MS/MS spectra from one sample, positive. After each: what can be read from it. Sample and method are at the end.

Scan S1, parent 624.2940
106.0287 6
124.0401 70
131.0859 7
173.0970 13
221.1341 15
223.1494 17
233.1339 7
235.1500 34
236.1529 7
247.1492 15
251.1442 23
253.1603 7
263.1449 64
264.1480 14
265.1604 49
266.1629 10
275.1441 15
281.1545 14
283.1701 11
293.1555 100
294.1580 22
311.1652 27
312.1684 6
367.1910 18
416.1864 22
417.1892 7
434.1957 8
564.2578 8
Candidate ion formulas, none certain: C38H42NO7+ 0.14. Retention 2.8 min.

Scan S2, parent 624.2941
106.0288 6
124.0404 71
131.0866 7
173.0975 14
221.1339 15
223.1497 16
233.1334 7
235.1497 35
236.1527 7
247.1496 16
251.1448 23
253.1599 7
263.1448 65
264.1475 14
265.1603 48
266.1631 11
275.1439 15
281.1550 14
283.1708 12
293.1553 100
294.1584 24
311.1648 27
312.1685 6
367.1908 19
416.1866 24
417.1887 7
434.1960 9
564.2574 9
Candidate ion formulas, none certain: C38H42NO7+ 0.14. Retention 2.8 min.

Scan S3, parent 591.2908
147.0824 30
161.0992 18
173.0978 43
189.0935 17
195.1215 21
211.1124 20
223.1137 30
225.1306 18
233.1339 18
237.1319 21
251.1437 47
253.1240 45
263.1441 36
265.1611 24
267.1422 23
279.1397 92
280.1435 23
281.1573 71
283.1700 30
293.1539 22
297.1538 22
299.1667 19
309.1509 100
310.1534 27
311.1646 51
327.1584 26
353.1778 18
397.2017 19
Candidate ion formulas, none certain: C35H43O8+ 0.09. Retention 2.9 min.

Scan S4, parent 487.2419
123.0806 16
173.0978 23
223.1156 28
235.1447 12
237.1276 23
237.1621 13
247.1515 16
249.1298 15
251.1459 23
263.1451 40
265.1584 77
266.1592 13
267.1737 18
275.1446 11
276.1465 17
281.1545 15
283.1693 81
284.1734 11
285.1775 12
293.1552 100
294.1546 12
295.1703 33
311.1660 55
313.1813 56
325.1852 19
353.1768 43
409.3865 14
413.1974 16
Losses from the precursor: C6H10O5 to 325.1852. Retention 2.9 min.

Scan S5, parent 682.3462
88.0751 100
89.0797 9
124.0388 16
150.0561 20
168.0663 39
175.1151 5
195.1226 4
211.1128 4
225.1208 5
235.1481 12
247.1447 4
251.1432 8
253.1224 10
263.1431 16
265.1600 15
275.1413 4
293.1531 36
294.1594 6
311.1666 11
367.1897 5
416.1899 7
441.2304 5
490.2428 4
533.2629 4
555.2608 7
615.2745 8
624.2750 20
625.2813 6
Small ions: 88.0751 C4H10NO+. Candidate ion formulas, none certain: C34H52NO13+ 0.08. Retention 3.0 min.

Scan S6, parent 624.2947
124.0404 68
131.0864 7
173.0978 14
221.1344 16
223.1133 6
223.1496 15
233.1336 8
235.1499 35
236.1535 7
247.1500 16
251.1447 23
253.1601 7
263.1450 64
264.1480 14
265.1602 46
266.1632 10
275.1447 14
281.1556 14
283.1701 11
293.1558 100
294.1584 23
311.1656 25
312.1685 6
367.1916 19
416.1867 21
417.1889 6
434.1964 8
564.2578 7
Candidate ion formulas, none certain: C38H42NO7+ 0.11. Retention 3.0 min.

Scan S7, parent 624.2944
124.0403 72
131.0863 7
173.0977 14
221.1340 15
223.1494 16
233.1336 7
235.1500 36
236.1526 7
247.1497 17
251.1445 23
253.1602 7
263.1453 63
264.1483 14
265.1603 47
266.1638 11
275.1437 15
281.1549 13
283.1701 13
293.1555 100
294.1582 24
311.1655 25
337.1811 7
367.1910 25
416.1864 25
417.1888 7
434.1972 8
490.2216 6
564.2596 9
Candidate ion formulas, none certain: C38H42NO7+ 0.14. Retention 3.0 min.

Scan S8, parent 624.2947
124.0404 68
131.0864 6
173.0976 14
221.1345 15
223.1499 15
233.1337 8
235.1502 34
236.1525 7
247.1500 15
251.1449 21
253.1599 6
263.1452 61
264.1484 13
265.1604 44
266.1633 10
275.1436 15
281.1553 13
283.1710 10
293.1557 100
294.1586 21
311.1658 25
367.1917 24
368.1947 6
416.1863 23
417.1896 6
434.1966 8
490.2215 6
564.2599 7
Candidate ion formulas, none certain: C38H42NO7+ 0.11. Retention 3.1 min.

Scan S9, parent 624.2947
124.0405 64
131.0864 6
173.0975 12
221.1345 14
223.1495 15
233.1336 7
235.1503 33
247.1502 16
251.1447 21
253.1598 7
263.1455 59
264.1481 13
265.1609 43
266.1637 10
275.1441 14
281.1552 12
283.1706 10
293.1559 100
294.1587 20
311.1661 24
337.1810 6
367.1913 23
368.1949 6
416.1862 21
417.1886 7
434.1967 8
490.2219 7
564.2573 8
Candidate ion formulas, none certain: C38H42NO7+ 0.11. Retention 3.1 min.

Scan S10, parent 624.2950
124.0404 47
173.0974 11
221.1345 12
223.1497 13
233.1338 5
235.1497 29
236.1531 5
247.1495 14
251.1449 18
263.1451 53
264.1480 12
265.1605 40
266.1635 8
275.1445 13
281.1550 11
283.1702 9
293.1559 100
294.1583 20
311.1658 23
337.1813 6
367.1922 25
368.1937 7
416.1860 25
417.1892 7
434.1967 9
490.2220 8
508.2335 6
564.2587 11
Candidate ion formulas, none certain: C38H42NO7+ 0.14. Retention 3.1 min.

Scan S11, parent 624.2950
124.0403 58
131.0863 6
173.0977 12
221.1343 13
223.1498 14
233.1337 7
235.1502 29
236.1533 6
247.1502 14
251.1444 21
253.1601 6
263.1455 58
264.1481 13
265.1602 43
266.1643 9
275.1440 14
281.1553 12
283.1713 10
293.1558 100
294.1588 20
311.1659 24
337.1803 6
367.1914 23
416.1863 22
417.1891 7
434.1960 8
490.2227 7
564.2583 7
Candidate ion formulas, none certain: C38H42NO7+ 0.11. Retention 3.1 min.

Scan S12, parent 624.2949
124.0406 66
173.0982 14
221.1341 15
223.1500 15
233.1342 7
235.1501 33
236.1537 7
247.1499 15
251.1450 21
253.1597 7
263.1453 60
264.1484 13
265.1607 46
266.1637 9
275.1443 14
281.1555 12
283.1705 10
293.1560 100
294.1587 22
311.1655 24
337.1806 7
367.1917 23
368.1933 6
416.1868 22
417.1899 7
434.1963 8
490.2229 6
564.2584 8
Candidate ion formulas, none certain: C38H42NO7+ 0.16. Retention 3.1 min.

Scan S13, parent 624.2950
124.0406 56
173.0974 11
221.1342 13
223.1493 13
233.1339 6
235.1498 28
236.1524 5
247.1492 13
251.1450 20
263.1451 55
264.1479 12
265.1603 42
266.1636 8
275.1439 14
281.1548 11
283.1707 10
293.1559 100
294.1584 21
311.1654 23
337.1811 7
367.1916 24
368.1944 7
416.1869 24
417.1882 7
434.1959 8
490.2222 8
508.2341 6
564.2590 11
Candidate ion formulas, none certain: C38H42NO7+ 0.14. Retention 3.1 min.

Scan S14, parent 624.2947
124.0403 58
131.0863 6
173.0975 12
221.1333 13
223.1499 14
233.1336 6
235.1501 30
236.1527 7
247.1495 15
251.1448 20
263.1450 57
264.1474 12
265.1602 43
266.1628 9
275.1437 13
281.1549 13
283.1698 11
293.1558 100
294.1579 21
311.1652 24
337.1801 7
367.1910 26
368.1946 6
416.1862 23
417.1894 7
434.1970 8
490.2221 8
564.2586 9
Candidate ion formulas, none certain: C38H42NO7+ 0.14. Retention 3.1 min.

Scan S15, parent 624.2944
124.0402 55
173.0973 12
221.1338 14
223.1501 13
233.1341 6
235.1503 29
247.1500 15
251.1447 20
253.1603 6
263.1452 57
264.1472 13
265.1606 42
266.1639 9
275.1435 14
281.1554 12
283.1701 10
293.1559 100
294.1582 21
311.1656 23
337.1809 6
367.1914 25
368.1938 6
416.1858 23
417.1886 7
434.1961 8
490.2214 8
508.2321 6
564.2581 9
Candidate ion formulas, none certain: C38H42NO7+ 0.14. Retention 3.1 min.

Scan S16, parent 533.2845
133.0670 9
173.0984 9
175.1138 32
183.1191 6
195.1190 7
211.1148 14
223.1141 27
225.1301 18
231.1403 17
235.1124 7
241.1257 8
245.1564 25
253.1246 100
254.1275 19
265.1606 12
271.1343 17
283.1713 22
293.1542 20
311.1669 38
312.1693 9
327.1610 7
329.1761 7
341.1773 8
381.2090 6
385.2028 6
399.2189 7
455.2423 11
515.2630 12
Candidate ion formulas, none certain: C32H41N2O3S+ 0.26. Retention 3.3 min.

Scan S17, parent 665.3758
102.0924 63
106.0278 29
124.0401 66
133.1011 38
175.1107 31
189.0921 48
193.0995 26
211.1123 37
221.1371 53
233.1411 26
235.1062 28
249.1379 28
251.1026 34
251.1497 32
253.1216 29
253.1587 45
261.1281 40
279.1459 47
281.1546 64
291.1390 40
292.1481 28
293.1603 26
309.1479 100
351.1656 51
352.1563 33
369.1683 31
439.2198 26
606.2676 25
No annotation. Retention 3.4 min.

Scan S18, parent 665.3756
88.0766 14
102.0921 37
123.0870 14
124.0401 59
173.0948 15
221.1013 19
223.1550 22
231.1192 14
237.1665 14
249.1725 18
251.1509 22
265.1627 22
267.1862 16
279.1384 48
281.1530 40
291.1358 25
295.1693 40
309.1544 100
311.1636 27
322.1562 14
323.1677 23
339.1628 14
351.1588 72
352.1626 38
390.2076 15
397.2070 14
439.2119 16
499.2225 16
Small ions: 88.0766 C4H10NO+. Retention 3.4 min.

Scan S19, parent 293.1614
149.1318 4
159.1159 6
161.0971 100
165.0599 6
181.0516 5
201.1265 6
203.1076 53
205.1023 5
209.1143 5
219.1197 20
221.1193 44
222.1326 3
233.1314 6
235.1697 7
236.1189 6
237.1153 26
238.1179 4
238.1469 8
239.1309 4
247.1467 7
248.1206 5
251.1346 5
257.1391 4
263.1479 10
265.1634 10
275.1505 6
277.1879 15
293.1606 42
Candidate ion formulas, none certain: C14H21N4O3+ 0.24. Retention 3.4 min.

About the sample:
Organism: Euphorbia myrsinites
Instrument: Maxis II q-TOF
Preparation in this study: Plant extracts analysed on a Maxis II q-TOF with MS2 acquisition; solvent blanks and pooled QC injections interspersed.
Material: stem
Project: Various plant parts
Keywords: Euphorbia, LC-MS
